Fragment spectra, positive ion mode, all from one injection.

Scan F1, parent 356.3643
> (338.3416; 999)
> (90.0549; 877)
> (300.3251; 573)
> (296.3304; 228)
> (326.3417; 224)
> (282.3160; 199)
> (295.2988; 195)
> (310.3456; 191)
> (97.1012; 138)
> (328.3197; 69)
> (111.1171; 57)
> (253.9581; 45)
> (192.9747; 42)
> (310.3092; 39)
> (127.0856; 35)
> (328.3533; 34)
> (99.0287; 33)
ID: By mass alone: 111.1171 C8H15+, 97.1012 C7H13+, 90.0549 C3H8NO2+. RT = 1996 s

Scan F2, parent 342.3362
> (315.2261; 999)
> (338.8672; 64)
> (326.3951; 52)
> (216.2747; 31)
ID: Ion formula C21H44NO2+; adduct and structure open. A better scan would help confirm this. Much of the strong signal is not assigned to this ion. RT = 1997 s

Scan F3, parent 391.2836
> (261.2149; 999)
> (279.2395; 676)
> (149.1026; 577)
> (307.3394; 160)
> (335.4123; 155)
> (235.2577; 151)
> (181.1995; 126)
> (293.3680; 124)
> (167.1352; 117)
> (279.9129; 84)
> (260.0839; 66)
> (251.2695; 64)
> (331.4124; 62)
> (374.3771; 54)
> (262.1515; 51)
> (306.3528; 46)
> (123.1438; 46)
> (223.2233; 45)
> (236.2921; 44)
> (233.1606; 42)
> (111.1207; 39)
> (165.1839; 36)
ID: Ion formula probably C24H39O4+. Much of the strong signal is not assigned to this ion. RT = 2000 s

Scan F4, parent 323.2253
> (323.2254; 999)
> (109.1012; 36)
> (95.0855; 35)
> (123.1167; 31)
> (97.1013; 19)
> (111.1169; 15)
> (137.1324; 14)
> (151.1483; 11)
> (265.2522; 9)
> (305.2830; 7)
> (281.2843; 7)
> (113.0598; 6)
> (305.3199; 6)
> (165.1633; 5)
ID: Tentative formulas, best first: C16H35O4S+ (score 0.41, explains 78%). By mass alone: 165.1633 C12H21+, 151.1483 C11H19+, 137.1324 C10H17+, 123.1167 C9H15+, 111.1169 C8H15+, 109.1012 C8H13+, 97.1013 C7H13+, 95.0855 C7H11+. RT = 2000 s

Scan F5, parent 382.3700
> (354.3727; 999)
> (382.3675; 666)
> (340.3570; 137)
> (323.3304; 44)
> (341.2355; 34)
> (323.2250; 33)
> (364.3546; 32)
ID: Likely formula C24H47NO2 ([M+H]+, ion C24H48NO2+). RT = 2006 s.
Assigned peaks: m/z 323.3304 C22H43O+; m/z 340.3570 C22H46NO+; m/z 354.3727 C23H48NO+; m/z 382.3675 C24H48NO2+ (precursor)

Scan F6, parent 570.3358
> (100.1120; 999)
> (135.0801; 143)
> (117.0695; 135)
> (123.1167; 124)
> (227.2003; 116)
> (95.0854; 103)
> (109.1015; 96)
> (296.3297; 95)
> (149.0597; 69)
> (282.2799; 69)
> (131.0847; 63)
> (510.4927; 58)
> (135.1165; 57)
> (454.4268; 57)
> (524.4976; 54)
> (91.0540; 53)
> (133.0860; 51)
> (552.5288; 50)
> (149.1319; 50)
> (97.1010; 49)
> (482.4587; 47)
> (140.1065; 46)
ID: By mass alone: 135.1165 C10H15+, 123.1167 C9H15+, 117.0695 C9H9+, 109.1015 C8H13+, 100.1120 C6H14N+, 95.0854 C7H11+, 91.0540 C7H7+. RT = 2006 s

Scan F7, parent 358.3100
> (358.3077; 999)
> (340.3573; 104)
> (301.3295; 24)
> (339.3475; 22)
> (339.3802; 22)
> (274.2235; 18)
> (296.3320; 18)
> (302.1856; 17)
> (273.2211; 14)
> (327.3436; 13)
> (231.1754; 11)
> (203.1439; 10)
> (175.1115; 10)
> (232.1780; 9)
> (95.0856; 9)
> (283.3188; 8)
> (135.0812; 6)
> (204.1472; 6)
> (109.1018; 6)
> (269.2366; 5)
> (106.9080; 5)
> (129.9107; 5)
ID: By mass alone: 135.0812 C9H11O+, 109.1018 C8H13+, 95.0856 C7H11+. RT = 2009 s

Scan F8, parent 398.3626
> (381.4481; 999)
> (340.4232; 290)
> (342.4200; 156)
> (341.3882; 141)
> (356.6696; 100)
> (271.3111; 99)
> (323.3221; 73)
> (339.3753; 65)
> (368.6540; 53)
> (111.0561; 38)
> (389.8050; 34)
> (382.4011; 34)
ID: Ion formula C24H48NO3+; adduct and structure open. A better scan would help confirm this. Much of the strong signal is not assigned to this ion. RT = 2011 s

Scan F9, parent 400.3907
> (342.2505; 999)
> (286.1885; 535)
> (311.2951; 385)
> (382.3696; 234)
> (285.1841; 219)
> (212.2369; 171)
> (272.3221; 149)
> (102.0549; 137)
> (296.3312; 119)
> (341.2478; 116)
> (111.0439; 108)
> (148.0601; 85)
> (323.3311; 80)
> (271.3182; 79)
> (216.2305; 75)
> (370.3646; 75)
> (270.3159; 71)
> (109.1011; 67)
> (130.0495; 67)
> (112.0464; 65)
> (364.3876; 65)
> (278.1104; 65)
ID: By mass alone: 130.0495 C5H8NO3+, 109.1011 C8H13+, 102.0549 C4H8NO2+. RT = 2012 s

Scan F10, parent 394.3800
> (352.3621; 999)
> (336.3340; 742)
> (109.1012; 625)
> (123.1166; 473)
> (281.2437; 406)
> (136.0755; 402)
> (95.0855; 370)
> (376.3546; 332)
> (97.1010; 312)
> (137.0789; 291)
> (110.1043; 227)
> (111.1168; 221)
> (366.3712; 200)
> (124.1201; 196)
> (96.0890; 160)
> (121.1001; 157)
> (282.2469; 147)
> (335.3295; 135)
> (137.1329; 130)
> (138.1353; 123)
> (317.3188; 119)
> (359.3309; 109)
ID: By mass alone: 137.1329 C10H17+, 123.1166 C9H15+, 111.1168 C8H15+, 109.1012 C8H13+, 97.1010 C7H13+, 95.0855 C7H11+. RT = 2013 s

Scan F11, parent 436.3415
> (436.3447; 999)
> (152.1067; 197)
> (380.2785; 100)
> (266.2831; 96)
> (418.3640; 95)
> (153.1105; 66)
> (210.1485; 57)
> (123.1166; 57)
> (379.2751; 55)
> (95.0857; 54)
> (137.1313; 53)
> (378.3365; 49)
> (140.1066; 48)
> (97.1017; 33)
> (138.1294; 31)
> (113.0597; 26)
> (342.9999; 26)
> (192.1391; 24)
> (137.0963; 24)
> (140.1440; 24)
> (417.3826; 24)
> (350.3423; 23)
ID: Ion formula probably C26H46NO4+. RT = 2021 s.
Assigned peaks: m/z 95.0857 C7H11+; m/z 97.1017 C7H13+; m/z 113.0597 C6H9O2+; m/z 123.1166 C9H15+; m/z 137.0963 C9H13O+; m/z 137.1313 C10H17+; m/z 140.1066 C8H14NO+; m/z 140.1440 C9H18N+; m/z 152.1067 C9H14NO+; m/z 192.1391 C12H18NO+; m/z 210.1485 C12H20NO2+; m/z 266.2831 C18H36N+; m/z 350.3423 C23H44NO+; m/z 378.3365 C24H44NO2+; m/z 380.2785 C22H38NO4+; m/z 436.3447 C26H46NO4+ (precursor)

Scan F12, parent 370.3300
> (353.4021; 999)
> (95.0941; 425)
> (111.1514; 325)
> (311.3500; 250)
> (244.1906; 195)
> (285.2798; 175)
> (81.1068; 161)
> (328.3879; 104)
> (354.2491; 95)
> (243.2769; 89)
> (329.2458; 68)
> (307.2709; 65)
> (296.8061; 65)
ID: Ion formula probably C22H44NO3+. A better scan would help confirm this. Much of the strong signal is not assigned to this ion. RT = 2026 s

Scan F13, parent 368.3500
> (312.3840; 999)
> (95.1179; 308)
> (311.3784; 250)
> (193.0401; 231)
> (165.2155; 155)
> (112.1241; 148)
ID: Ion formula probably C23H46NO2+. A better scan would help confirm this. Much of the strong signal is not assigned to this ion. RT = 2027 s

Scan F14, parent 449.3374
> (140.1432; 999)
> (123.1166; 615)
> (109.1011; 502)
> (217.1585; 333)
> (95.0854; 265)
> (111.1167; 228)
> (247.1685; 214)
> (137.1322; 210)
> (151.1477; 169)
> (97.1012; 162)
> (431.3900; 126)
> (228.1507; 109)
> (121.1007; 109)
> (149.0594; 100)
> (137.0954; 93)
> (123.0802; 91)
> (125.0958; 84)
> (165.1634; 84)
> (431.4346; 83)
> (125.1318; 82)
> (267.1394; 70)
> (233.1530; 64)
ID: Tentative formulas, best first: C26H45N2O4+ (score 0.41, explains 93%). By mass alone: 165.1634 C12H21+, 151.1477 C11H19+, 140.1432 C9H18N+, 137.1322 C10H17+, 125.1318 C9H17+, 123.1166 C9H15+, 121.1007 C9H13+, 111.1167 C8H15+, 109.1011 C8H13+, 97.1012 C7H13+, 95.0854 C7H11+. RT = 2030 s

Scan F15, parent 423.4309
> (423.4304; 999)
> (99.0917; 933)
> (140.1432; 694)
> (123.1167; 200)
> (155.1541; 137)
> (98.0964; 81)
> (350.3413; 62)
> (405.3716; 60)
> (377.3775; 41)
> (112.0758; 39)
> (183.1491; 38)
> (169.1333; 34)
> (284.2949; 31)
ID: [M+H]+ of C27H54N2O; a weak lead is N-(2,2,6,6-tetramethylpiperidin-4-yl)octadecanamide, CCCCCCCCCCCCCCCCCC(=O)NC1CC(C)(C)NC(C)(C)C1 or something close to it. RT = 2034 s.
Structure candidates for C27H54N2O [M+H]+, most likely first: N-(2,2,6,6-tetramethylpiperidin-4-yl)octadecanamide, CCCCCCCCCCCCCCCCCC(=O)NC1CC(C)(C)NC(C)(C)C1 0.65; other 0.35
Assigned peaks: m/z 98.0964 C6H12N+; m/z 99.0917 C5H11N2+; m/z 112.0758 C6H10NO+; m/z 123.1167 C9H15+; m/z 140.1432 C9H18N+; m/z 155.1541 C9H19N2+; m/z 183.1491 C10H19N2O+; m/z 350.3413 C23H44NO+; m/z 377.3775 C26H49O+; m/z 423.4304 C27H55N2O+ (precursor)

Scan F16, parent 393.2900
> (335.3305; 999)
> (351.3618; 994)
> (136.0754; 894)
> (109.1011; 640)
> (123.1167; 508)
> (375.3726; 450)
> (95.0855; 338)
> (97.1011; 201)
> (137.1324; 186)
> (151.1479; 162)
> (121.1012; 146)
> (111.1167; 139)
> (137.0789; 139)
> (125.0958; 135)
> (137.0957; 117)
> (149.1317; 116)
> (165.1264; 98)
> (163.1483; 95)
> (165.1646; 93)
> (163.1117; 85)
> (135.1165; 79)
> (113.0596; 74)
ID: By mass alone: 165.1646 C12H21+, 163.1483 C12H19+, 151.1479 C11H19+, 149.1317 C11H17+, 137.1324 C10H17+, 135.1165 C10H15+, 123.1167 C9H15+, 121.1012 C9H13+, 111.1167 C8H15+, 109.1011 C8H13+, 97.1011 C7H13+, 95.0855 C7H11+. RT = 2038 s

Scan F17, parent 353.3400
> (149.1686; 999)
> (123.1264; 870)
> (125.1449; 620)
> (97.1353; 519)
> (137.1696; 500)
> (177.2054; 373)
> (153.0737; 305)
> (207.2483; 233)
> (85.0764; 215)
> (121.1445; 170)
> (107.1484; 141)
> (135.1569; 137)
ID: Ion formula C23H45O2+; adduct and structure open. A better scan would help confirm this. Much of the strong signal is not assigned to this ion. RT = 2041 s

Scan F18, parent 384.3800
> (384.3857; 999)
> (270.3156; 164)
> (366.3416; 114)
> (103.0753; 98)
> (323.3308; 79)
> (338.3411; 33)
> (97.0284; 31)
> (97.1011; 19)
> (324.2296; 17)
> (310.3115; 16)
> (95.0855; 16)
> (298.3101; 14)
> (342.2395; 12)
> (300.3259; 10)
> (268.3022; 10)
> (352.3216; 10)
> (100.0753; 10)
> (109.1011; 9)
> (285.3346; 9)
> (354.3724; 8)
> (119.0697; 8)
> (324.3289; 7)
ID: Ion formula probably C24H50NO2+. A better scan would help confirm this. RT = 2043 s.
Assigned peaks: m/z 95.0855 C7H11+; m/z 97.1011 C7H13+; m/z 100.0753 C5H10NO+; m/z 103.0753 C5H11O2+; m/z 109.1011 C8H13+; m/z 270.3156 C18H40N+; m/z 298.3101 C19H40NO+; m/z 300.3259 C19H42NO+; m/z 310.3115 C20H40NO+; m/z 323.3308 C22H43O+; m/z 338.3411 C22H44NO+; m/z 354.3724 C23H48NO+; m/z 384.3857 C24H50NO2+ (precursor)

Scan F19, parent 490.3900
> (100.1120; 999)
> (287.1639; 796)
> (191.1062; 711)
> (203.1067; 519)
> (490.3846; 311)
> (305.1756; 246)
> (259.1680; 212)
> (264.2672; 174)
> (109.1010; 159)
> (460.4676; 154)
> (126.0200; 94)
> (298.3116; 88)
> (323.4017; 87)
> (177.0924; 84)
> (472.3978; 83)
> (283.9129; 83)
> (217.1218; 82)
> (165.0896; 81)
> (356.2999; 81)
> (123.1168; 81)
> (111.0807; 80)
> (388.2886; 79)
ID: By mass alone: 123.1168 C9H15+, 109.1010 C8H13+, 100.1120 C6H14N+. RT = 2048 s

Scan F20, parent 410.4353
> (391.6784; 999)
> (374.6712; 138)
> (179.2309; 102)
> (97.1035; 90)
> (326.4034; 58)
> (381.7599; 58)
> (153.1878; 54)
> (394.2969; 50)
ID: Ion formula C27H56NO+; adduct and structure open. A better scan would help confirm this. Much of the strong signal is not assigned to this ion. RT = 2060 s

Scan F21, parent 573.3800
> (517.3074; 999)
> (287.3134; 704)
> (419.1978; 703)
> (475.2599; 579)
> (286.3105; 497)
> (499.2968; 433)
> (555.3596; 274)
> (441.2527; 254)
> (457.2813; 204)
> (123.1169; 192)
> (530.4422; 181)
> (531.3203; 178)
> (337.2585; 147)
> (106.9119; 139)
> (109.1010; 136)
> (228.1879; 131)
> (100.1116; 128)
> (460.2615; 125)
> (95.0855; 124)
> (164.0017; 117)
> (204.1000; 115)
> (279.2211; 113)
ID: By mass alone: 123.1169 C9H15+, 109.1010 C8H13+, 100.1116 C6H14N+, 95.0855 C7H11+. RT = 2063 s

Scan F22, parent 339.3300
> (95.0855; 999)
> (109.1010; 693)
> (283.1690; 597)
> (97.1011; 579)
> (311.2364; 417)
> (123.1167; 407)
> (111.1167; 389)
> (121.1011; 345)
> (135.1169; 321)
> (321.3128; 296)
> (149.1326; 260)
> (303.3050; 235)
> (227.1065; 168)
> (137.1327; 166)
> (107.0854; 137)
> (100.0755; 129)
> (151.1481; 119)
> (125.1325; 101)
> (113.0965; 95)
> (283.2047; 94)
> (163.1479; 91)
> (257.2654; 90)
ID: By mass alone: 137.1327 C10H17+, 135.1169 C10H15+, 125.1325 C9H17+, 123.1167 C9H15+, 121.1011 C9H13+, 113.0965 C7H13O+, 111.1167 C8H15+, 109.1010 C8H13+, 107.0854 C8H11+, 97.1011 C7H13+, 95.0855 C7H11+. RT = 2067 s

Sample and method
Sample origin: Homo sapiens
Instrument: LTQ Orbitrap Velos
Sample metadata: material: primary human airway epithelial cells; time: 48 h; treatment: mock infection; method: lipidomics LC-MS/MS positive mode, HSS T3 column, LTQ Orbitrap Velos
Study: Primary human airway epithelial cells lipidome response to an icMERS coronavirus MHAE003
